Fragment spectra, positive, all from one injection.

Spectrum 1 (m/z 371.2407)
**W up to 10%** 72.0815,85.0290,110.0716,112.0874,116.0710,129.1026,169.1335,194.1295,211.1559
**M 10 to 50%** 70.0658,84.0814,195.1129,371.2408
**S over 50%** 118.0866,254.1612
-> Fragments with one fitting formula: 118.0866 C5H12NO2+, 112.0874 C5H10N3+, 110.0716 C5H8N3+, 84.0814 C5H10N+, 70.0658 C4H8N+. Commonly read as 70.0658 (proline immonium), though other structures fit. Ranked ion formulas (unconfirmed): C16H31N6O4+ (95% of fragment height). Retention time: 2.5 min.

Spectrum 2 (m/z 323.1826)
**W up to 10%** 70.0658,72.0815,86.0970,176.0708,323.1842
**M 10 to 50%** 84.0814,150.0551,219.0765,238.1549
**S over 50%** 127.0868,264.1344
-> Tentative composition C14H23N6O3+. Confidence 0.58. Retention time: 2.6 min.

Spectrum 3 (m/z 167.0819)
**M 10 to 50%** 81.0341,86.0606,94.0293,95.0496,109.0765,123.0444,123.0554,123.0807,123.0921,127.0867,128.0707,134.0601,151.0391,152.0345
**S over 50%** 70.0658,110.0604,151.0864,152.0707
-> Losses from the precursor: CO2 to 123.0921. Fragments with one fitting formula: 152.0707 C8H10NO2+, 127.0867 C6H11N2O+, 110.0604 C6H8NO+, 94.0293 C5H4NO+, 70.0658 C4H8N+. Commonly read as 70.0658 (proline immonium), though other structures fit. Ranked ion formulas (unconfirmed): C8H11N2O2+ (90% of fragment height). Retention time: 2.6 min.

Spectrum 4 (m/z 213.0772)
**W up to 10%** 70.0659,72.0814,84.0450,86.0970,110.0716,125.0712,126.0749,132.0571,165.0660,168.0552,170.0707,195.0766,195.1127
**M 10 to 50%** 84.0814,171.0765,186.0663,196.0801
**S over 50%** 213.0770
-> Losses from the precursor: HCN to 186.0663. Fragments with one fitting formula: 125.0712 C6H9N2O+, 84.0450 C4H6NO+, 70.0659 C4H8N+. Commonly read as 84.0450 (glutamate or glutamine fragment), 70.0659 (proline immonium), though other structures fit. Retention time: 2.6 min.

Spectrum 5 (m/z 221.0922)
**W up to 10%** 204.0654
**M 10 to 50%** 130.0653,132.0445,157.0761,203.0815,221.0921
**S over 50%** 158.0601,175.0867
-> Losses from the precursor: H2O to 203.0815, CH2O2 to 175.0867, CH2O2 + H2O to 157.0761. Tentatively Oxindolylalanine, NC(CC1C(=O)Nc2ccccc21)C(=O)O (C11H12N2O3, [M+H]+). Likely class: Indoles and derivatives. Confidence 0.64. Retention time: 2.6 min.
Ranked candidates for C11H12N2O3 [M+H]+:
Oxindolylalanine, NC(CC1C(=O)Nc2ccccc21)C(=O)O (0.64)
O=C(O)C1CC2c3ccccc3NOC2N1 (0.04)
2-(3-amino-2-oxo-3,4-dihydro-1H-quinolin-4-yl)acetic acid, NC1C(=O)Nc2ccccc2C1CC(=O)O (0.04)
O=C(O)C1CC2(O)c3ccccc3NC2N1 (0.03)
none of these (0.25)

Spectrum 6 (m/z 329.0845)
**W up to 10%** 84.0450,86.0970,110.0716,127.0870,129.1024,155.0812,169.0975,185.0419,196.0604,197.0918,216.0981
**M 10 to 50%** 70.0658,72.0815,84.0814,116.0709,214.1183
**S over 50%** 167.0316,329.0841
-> Losses from the precursor: C6H10O5 to 167.0316. Fragments with one fitting formula: 127.0870 C6H11N2O+, 116.0709 C5H10NO2+, 84.0814 C5H10N+, 72.0815 C4H10N+, 70.0658 C4H8N+. Commonly read as 84.0814 (lysine or pipecolate immonium), 70.0658 (proline immonium), though other structures fit. Retention time: 2.6 min.

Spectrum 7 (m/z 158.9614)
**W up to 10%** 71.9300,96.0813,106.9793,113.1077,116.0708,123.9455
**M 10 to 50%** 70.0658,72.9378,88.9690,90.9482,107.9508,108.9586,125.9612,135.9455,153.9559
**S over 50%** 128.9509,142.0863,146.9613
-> Reads as inorganic or metal-containing ion. Confidence 0.80. Retention time: 2.7 min.

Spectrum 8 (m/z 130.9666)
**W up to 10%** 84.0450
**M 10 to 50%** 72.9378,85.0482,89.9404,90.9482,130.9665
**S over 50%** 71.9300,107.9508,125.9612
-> Reads as inorganic or metal-containing ion. Confidence 0.80. Retention time: 2.7 min.

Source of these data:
Study design: Streptomyces clavuligerus wild type and strains overexpressing frr, rpsL or rpsL variants (K88E, L90K, R94G) were grown on solid media and extracted with methanol or ethyl acetate. Untargeted LC-MS/MS and molecular networking were used to find specialized metabolites, including ones from silent gene clusters.
Run type: blank
Dataset: Streptomyces clavuligerus Lab
Repository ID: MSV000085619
